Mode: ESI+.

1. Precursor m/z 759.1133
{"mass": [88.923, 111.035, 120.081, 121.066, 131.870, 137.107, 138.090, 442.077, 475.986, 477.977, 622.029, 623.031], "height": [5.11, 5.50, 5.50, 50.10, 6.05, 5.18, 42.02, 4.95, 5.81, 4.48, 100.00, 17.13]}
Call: Small ions: 121.066 C8H9O+, 120.081 C8H10N+. Elutes at 0.5 min.

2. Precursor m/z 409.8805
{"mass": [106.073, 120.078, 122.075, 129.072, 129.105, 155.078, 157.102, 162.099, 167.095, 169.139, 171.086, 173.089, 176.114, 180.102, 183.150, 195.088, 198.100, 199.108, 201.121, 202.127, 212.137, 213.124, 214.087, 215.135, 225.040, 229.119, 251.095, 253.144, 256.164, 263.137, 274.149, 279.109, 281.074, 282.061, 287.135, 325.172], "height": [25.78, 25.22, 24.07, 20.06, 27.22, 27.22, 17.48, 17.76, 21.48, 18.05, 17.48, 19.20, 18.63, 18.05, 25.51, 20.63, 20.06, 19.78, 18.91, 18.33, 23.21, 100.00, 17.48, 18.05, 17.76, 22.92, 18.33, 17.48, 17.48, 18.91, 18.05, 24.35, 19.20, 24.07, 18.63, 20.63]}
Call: Small ions: 157.102 C12H13+. Elutes at 2.9 min.

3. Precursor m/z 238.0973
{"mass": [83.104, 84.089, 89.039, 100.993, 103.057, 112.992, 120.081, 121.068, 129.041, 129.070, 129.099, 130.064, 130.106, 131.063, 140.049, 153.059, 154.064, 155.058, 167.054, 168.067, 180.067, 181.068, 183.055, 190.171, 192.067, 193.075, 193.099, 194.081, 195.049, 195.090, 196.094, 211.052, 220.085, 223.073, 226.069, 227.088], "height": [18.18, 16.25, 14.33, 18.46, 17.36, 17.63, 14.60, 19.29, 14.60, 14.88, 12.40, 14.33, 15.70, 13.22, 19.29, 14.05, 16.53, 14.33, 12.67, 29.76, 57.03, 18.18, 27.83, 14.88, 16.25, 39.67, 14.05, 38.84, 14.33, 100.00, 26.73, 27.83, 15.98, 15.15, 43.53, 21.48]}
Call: Ion formula probably C14H12N3O+. Much of the strong signal is not assigned to this ion. Elutes at 2.9 min.

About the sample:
Organism listed for the study: Homo sapiens
MS platform: maXis
Preparation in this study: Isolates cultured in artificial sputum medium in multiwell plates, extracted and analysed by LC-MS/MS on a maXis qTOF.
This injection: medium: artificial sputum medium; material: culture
Study: CF Strains ASM Media
Tags: Cystic Fibrosis, isolates, pathogen
MassIVE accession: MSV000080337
